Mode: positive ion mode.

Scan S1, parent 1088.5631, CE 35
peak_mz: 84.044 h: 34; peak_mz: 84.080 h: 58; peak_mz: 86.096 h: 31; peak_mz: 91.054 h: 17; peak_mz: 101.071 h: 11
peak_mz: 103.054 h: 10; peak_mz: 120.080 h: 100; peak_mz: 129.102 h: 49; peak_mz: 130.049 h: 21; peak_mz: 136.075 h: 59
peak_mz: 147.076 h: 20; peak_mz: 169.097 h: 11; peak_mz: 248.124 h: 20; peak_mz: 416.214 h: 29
Small ions: 169.097 C8H13N2O2+, 147.076 C5H11N2O3+, 136.075 C8H10NO+, 130.049 C5H8NO3+, 129.102 C6H13N2O+, 120.080 C8H10N+, 103.054 C8H7+, 101.071 C4H9N2O+, 91.054 C7H7+, 86.096 C5H12N+, 84.080 C5H10N+, 84.044 C4H6NO+. Formula: undetermined. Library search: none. The spectrum may be mixed. RT = 483 s

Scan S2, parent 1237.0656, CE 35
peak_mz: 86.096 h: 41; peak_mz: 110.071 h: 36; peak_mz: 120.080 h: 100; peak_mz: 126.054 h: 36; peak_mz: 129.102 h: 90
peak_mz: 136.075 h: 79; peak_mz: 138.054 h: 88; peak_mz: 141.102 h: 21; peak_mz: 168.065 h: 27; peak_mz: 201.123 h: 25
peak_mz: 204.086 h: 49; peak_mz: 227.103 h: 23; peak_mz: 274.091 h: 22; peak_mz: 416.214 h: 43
Small ions: 168.065 C8H10NO3+, 141.102 C7H13N2O+, 138.054 C7H8NO2+, 136.075 C8H10NO+, 129.102 C6H13N2O+, 126.054 C6H8NO2+, 120.080 C8H10N+, 110.071 C5H8N3+, 86.096 C5H12N+. Formula: undetermined. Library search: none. RT = 482 s

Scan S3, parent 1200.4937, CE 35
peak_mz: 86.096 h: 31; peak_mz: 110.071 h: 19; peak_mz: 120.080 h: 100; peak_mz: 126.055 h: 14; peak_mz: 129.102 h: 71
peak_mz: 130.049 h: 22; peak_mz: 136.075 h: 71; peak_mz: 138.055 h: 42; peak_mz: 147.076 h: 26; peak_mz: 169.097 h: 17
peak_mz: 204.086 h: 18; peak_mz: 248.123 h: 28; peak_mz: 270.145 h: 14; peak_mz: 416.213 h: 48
Small ions: 169.097 C8H13N2O2+, 147.076 C5H11N2O3+, 138.055 C7H8NO2+, 136.075 C8H10NO+, 130.049 C5H8NO3+, 129.102 C6H13N2O+, 126.055 C6H8NO2+, 120.080 C8H10N+, 110.071 C5H8N3+, 86.096 C5H12N+. Formula: undetermined. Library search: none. RT = 483 s

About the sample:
Source: Homo sapiens
Instrument: Thermo Orbitrap Fusion Lumos Tribrid
Time: day 28 after CAR T infusion
Material: bone marrow serum
Treatment: CD19 CAR T cell therapy
Method: reversed-phase positive
Clinical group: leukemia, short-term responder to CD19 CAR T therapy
Sample metadata: outcome: Short term responders
Title: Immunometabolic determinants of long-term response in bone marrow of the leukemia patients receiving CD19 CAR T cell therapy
